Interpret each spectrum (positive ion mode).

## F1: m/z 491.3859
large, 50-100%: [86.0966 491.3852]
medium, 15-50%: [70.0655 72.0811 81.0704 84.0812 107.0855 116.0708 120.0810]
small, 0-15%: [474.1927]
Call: Candidate ion formulas, none certain: C29H51N2O4+ (score 0.84, explains 96%). The first would be C29H50N2O4 as [M+H]+. Under C29H51N2O4+: assigned ions: 116.0708 C5H10NO2+, 107.0855 C8H11+, 86.0966 C5H12N+, 84.0812 C5H10N+, 81.0704 C6H9+, 72.0811 C4H10N+, 70.0655 C4H8N+. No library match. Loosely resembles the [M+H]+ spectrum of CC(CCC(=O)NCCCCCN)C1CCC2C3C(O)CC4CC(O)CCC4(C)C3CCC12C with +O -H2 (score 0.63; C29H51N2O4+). Eluted at 208 s.

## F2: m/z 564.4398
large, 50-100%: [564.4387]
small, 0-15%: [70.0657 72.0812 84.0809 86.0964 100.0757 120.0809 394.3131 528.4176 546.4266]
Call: Mass differences fit 2 H2O to 528.4176. By mass alone: 100.0757 C5H10NO+, 86.0964 C5H12N+, 84.0809 C5H10N+, 72.0812 C4H10N+, 70.0657 C4H8N+. Often a marker: 86.0964 (leucine or isoleucine immonium), 84.0809 (lysine or pipecolate immonium), 70.0657 (proline immonium); isomers are possible. Candidate ion formulas, none certain: C32H58N3O5+ (score 0.11, explains 83%). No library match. Eluted at 209 s.

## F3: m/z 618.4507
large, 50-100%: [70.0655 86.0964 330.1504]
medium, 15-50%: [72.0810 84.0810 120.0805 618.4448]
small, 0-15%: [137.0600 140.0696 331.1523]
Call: By mass alone: 86.0964 C5H12N+, 84.0810 C5H10N+, 72.0810 C4H10N+, 70.0655 C4H8N+. Often a marker: 86.0964 (leucine or isoleucine immonium), 84.0810 (lysine or pipecolate immonium), 70.0655 (proline immonium); isomers are possible. Formula: undetermined. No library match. Eluted at 213 s.

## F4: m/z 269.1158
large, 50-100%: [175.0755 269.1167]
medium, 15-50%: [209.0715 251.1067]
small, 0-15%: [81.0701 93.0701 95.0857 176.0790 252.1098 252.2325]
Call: The ion is C17H17O3+. Eluted at 213 s.
Candidates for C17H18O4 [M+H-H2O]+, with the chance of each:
- Diphenolic acid, CC(CCC(=O)O)(c1ccc(O)cc1)c1ccc(O)cc1: 0.30
- not listed: 0.70
Fragment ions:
- m/z 81.0701 C6H9+
- m/z 93.0701 C7H9+
- m/z 95.0857 C7H11+
- m/z 175.0755 C11H11O2+ (loss of C6H6O)
- m/z 251.1067 C17H15O2+ (loss of H2O)
- m/z 269.1167 C17H17O3+ (precursor)

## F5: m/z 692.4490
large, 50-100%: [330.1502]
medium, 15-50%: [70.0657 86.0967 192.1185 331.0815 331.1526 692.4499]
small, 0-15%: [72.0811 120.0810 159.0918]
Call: By mass alone: 159.0918 C10H11N2+, 86.0967 C5H12N+, 72.0811 C4H10N+, 70.0657 C4H8N+. Often a marker: 86.0967 (leucine or isoleucine immonium), 70.0657 (proline immonium); isomers are possible. Formula: undetermined. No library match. Eluted at 214 s.

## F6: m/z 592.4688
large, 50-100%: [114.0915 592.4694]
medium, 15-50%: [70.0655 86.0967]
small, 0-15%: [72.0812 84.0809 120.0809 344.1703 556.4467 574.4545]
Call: Candidate ion formulas, none certain: C34H62N3O5+ (score 0.85, explains 79%). The first would be C34H61N3O5 as [M+H]+. Under C34H62N3O5+: fragment formulas: 556.4467 C34H58N3O3+, 114.0915 C6H12NO+, 86.0967 C5H12N+, 84.0809 C5H10N+, 72.0812 C4H10N+, 70.0655 C4H8N+. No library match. Eluted at 215 s.

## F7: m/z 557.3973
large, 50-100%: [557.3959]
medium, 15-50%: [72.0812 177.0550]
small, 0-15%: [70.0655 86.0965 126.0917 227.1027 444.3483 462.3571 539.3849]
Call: By mass alone: 126.0917 C7H12NO+, 86.0965 C5H12N+, 72.0812 C4H10N+, 70.0655 C4H8N+. Often a marker: 86.0965 (leucine or isoleucine immonium), 70.0655 (proline immonium); isomers are possible. Candidate ion formulas, none certain: C33H53N2O5+ (score 0.28, explains 89%). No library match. Eluted at 217 s.

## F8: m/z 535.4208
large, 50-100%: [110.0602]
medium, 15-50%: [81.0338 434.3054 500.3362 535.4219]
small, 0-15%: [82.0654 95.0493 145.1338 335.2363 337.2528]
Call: By mass alone: 145.1338 C7H17N2O+, 110.0602 C6H8NO+, 95.0493 C6H7O+, 82.0654 C5H8N+, 81.0338 C5H5O+. Formula: undetermined. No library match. Eluted at 218 s.

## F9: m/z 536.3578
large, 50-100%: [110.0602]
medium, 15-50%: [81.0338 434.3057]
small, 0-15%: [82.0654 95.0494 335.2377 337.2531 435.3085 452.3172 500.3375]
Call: Tentative composition C30H50NO7+. This spectrum alone may not be enough to confirm it. Eluted at 219 s.
Fragment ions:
- m/z 81.0338 C5H5O+
- m/z 82.0654 C5H8N+
- m/z 95.0494 C6H7O+
- m/z 110.0602 C6H8NO+
- m/z 434.3057 C29H40NO2+
- m/z 452.3172 C29H42NO3+ (loss of CH8O4)
- m/z 500.3375 C30H46NO5+ (loss of 2 H2O)

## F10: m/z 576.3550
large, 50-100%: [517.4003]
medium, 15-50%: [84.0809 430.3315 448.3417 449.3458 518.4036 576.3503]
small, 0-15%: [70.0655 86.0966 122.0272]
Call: By mass alone: 86.0966 C5H12N+, 84.0809 C5H10N+, 70.0655 C4H8N+. Often a marker: 84.0809 (lysine or pipecolate immonium); isomers are possible. Formula: undetermined. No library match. Eluted at 221 s.

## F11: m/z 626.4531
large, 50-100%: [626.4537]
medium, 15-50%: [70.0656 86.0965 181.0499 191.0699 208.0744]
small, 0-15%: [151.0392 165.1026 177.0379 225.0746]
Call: By mass alone: 165.1026 C9H13N2O+, 86.0965 C5H12N+, 70.0656 C4H8N+. Often a marker: 86.0965 (leucine or isoleucine immonium), 70.0656 (proline immonium); isomers are possible. Candidate ion formulas, none certain: C37H60N3O5+ (score 0.12, explains 78%). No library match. Eluted at 221 s.

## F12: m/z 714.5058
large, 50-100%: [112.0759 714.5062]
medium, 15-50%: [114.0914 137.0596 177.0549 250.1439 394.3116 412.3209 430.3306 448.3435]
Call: Tentative composition C39H73NO8P+. This spectrum alone may not be enough to confirm it. Eluted at 224 s.
Fragment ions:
- m/z 112.0759 C6H10NO+
- m/z 114.0914 C6H12NO+
- m/z 137.0596 C8H9O2+
- m/z 177.0549 C10H9O3+
- m/z 250.1439 C14H20NO3+
- m/z 412.3209 C20H47NO5P+
- m/z 430.3306 C27H44NO3+
- m/z 448.3435 C27H46NO4+
- m/z 714.5062 C39H73NO8P+ (precursor)

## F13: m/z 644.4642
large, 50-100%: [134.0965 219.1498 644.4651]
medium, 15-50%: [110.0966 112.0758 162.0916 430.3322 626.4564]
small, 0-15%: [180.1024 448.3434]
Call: Mass differences fit H2O to 626.4564. Candidate ion formulas, none certain: C37H62N3O6+ (score 0.60, explains 97%). The first would be C37H61N3O6 as [M+H]+. Under C37H62N3O6+: peaks explained: 626.4564 C37H60N3O5+, 448.3434 C27H46NO4+, 430.3322 C27H44NO3+, 219.1498 C13H19N2O+, 180.1024 C10H14NO2+, 162.0916 C10H12NO+, 134.0965 C9H12N+, 112.0758 C6H10NO+, 110.0966 C7H12N+. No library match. Eluted at 225 s.

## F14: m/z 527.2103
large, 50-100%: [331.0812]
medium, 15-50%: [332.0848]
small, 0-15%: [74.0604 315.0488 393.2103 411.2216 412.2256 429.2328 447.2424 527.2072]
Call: Mass differences fit H3PO4 to 429.2328. By mass alone: 74.0604 C3H8NO+. Formula: undetermined. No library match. Eluted at 225 s.

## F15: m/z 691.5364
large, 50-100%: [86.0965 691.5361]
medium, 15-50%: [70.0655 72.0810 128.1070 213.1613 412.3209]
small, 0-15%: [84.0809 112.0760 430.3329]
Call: By mass alone: 128.1070 C7H14NO+, 112.0760 C6H10NO+, 86.0965 C5H12N+, 84.0809 C5H10N+, 72.0810 C4H10N+, 70.0655 C4H8N+. Often a marker: 86.0965 (leucine or isoleucine immonium), 84.0809 (lysine or pipecolate immonium), 70.0655 (proline immonium); isomers are possible. Formula: undetermined. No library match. Eluted at 227 s.

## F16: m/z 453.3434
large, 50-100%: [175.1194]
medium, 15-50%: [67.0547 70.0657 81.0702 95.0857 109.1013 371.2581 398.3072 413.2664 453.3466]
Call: By mass alone: 109.1013 C8H13+, 95.0857 C7H11+, 81.0702 C6H9+, 70.0657 C4H8N+, 67.0547 C5H7+. Often a marker: 70.0657 (proline immonium); isomers are possible. Formula: undetermined. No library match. Eluted at 228 s.

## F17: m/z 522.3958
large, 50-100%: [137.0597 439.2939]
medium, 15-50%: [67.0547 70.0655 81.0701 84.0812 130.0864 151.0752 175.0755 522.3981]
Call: By mass alone: 130.0864 C6H12NO2+, 84.0812 C5H10N+, 81.0701 C6H9+, 70.0655 C4H8N+, 67.0547 C5H7+. Often a marker: 84.0812 (lysine or pipecolate immonium), 70.0655 (proline immonium); isomers are possible. Formula: undetermined. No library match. Eluted at 230 s.

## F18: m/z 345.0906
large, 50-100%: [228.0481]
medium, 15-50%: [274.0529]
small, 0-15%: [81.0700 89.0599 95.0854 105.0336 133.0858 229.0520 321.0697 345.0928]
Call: Tentative composition C17H17N2O4S+. A better scan would help confirm this. Eluted at 230 s.
Fragment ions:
- m/z 81.0700 C6H9+
- m/z 95.0854 C7H11+
- m/z 228.0481 C13H10NOS+
- m/z 274.0529 C14H12NO3S+ (loss of C3H5NO)
- m/z 345.0928 C17H17N2O4S+ (precursor)

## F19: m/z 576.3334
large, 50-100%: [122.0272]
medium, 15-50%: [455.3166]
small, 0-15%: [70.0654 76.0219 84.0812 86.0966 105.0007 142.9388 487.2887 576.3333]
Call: By mass alone: 86.0966 C5H12N+, 70.0654 C4H8N+. Candidate ion formulas, none certain: C30H51NNaO6S+ (score 0.09, explains 87%). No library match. Eluted at 231 s.

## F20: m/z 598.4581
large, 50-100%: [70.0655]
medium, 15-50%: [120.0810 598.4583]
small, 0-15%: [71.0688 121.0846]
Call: Tentative composition C36H60N3O4+. Eluted at 232 s.
Fragment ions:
- m/z 70.0655 C4H8N+
- m/z 598.4583 C36H60N3O4+ (precursor)

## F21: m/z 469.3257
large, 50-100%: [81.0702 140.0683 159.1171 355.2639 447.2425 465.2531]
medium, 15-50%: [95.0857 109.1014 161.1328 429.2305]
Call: By mass alone: 161.1328 C12H17+, 159.1171 C12H15+, 109.1014 C8H13+, 95.0857 C7H11+, 81.0702 C6H9+. Formula: undetermined. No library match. Eluted at 234 s.

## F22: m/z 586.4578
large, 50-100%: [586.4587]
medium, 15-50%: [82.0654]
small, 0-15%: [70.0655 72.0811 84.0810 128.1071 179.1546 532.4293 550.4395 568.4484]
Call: C35H60N3O4+; most likely C35H59N3O4 as [M+H]+. No structure assigned. Eluted at 235 s.
Fragment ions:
- m/z 70.0655 C4H8N+
- m/z 72.0811 C4H10N+
- m/z 82.0654 C5H8N+
- m/z 84.0810 C5H10N+
- m/z 128.1071 C7H14NO+
- m/z 179.1546 C11H19N2+
- m/z 532.4293 C35H54N3O+ (loss of 3 H2O)
- m/z 550.4395 C35H56N3O2+ (loss of 2 H2O)
- m/z 568.4484 C35H58N3O3+ (loss of H2O)
- m/z 586.4587 C35H60N3O4+ (precursor)

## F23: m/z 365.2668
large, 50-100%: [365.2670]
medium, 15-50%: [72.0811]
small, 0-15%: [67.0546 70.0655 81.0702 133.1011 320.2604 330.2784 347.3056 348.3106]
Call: By mass alone: 133.1011 C10H13+, 81.0702 C6H9+, 72.0811 C4H10N+, 70.0655 C4H8N+, 67.0546 C5H7+. Often a marker: 70.0655 (proline immonium); isomers are possible. Formula: undetermined. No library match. Eluted at 237 s.

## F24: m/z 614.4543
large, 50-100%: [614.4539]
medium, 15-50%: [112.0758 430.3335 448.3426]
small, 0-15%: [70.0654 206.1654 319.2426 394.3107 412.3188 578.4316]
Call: Tentative composition C36H60N3O5+. Eluted at 237 s.
Fragment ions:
- m/z 70.0654 C4H8N+
- m/z 112.0758 C6H10NO+
- m/z 206.1654 C12H20N3+
- m/z 319.2426 C24H31+
- m/z 394.3107 C27H40NO+
- m/z 430.3335 C27H44NO3+
- m/z 448.3426 C27H46NO4+
- m/z 578.4316 C36H56N3O3+ (loss of 2 H2O)
- m/z 614.4539 C36H60N3O5+ (precursor)

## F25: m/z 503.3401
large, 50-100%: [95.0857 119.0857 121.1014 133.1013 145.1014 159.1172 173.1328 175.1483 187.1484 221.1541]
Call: [M+H]+ of C30H46O6; a weak lead is ilexgeninA, CC1CCC2(C(=O)O)CCC3(C)C(=CCC4C5(C)CCC(O)C(C)(C(=O)O)C5CCC43C)C2C1(C)O or something close to it. Eluted at 240 s.
Fragment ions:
- m/z 95.0857 C7H11+
- m/z 119.0857 C9H11+
- m/z 121.1014 C9H13+
- m/z 133.1013 C10H13+
- m/z 145.1014 C11H13+
- m/z 159.1172 C12H15+
- m/z 173.1328 C13H17+
- m/z 175.1483 C13H19+
- m/z 187.1484 C14H19+
- m/z 221.1541 C14H21O2+

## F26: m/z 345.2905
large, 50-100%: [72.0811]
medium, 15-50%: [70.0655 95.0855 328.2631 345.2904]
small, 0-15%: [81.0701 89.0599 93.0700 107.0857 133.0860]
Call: Tentative composition C22H37N2O+. Eluted at 241 s.
Fragment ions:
- m/z 70.0655 C4H8N+
- m/z 72.0811 C4H10N+
- m/z 81.0701 C6H9+
- m/z 93.0700 C7H9+
- m/z 95.0855 C7H11+
- m/z 107.0857 C8H11+
- m/z 328.2631 C22H34NO+ (loss of NH3)
- m/z 345.2904 C22H37N2O+ (precursor)

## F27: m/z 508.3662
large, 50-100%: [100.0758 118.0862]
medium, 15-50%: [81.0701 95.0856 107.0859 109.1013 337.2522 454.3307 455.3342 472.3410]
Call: [M+H]+ of C29H49NO6; a weak lead is Val-CA, CC(C)C(NC(=O)CCC(C)C1CCC2C3C(O)CC4CC(O)CCC4(C)C3CC(O)C12C)C(=O)O or something close to it. Eluted at 244 s.
Fragment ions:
- m/z 81.0701 C6H9+
- m/z 95.0856 C7H11+
- m/z 100.0758 C5H10NO+
- m/z 107.0859 C8H11+
- m/z 109.1013 C8H13+
- m/z 118.0862 C5H12NO2+
- m/z 454.3307 C29H44NO3+ (loss of 3 H2O)
- m/z 472.3410 C29H46NO4+ (loss of 2 H2O)

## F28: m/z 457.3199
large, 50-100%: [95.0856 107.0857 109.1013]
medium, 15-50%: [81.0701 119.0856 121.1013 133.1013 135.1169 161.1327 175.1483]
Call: By mass alone: 161.1327 C12H17+, 135.1169 C10H15+, 133.1013 C10H13+, 121.1013 C9H13+, 119.0856 C9H11+, 109.1013 C8H13+, 107.0857 C8H11+, 95.0856 C7H11+, 81.0701 C6H9+. Candidate ion formulas, none certain: C24H46N2O4P+ (score 0.09, explains 100%). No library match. Eluted at 248 s.

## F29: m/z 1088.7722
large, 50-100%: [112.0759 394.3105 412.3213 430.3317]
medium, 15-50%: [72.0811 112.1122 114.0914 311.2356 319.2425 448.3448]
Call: By mass alone: 114.0914 C6H12NO+, 112.1122 C7H14N+, 112.0759 C6H10NO+, 72.0811 C4H10N+. Formula: undetermined. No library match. Eluted at 250 s.

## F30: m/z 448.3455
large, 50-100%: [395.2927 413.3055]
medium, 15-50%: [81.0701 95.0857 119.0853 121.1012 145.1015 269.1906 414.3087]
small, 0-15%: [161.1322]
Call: [M+NH4]+ of C27H42O4; a weak lead is CC(CCCC(C)C1CCC2C3C(O)CC4=CC(=O)CCC4(C)C3CCC12C)C(=O)O or something close to it. Likely class: Steroids and steroid derivatives. Eluted at 255 s.
Candidates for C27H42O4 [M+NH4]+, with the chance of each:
- CC(CCCC(C)C1CCC2C3C(O)CC4=CC(=O)CCC4(C)C3CCC12C)C(=O)O: 0.27
- not listed: 0.73
Fragment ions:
- m/z 81.0701 C6H9+
- m/z 95.0857 C7H11+
- m/z 119.0853 C9H11+
- m/z 121.1012 C9H13+
- m/z 145.1015 C11H13+
- m/z 161.1322 C12H17+
- m/z 413.3055 C27H41O3+ (loss of H2O + NH3)

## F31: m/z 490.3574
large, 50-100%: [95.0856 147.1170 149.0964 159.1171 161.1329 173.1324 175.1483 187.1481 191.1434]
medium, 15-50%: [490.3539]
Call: By mass alone: 173.1324 C13H17+, 161.1329 C12H17+, 159.1171 C12H15+, 149.0964 C10H13O+, 147.1170 C11H15+, 95.0856 C7H11+. Candidate ion formulas, none certain: C26H52NO5S+ (score 0.30, explains 96%). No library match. Eluted at 258 s.

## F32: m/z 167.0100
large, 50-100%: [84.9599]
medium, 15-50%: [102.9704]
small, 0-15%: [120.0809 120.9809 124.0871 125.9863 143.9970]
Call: Probably not a sample metabolite as such: calcium adduct ion, CaC5H7N2O2+. Eluted at 262 s.

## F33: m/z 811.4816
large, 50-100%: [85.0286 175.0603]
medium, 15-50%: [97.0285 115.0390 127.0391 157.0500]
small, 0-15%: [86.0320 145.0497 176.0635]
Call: Tentative composition C43H71O14+. Eluted at 262 s.
Fragment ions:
- m/z 85.0286 C4H5O2+
- m/z 97.0285 C5H5O2+
- m/z 115.0390 C5H7O3+
- m/z 127.0391 C6H7O3+
- m/z 157.0500 C7H9O4+
- m/z 175.0603 C7H11O5+

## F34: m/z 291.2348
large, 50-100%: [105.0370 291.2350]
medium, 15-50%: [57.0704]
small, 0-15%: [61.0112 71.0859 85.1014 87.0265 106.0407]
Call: Tentative composition C16H35O2S+. Eluted at 264 s.
Fragment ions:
- m/z 57.0704 C4H9+
- m/z 61.0112 C2H5S+
- m/z 71.0859 C5H11+
- m/z 85.1014 C6H13+
- m/z 87.0265 C4H7S+
- m/z 105.0370 C4H9OS+
- m/z 291.2350 C16H35O2S+ (precursor)

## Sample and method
Species: Mus musculus
Acquired on: QExactive
Strain: DBA/2J
Material: feces
Time: 2 weeks
Data set: Mouse Paroxetine administration
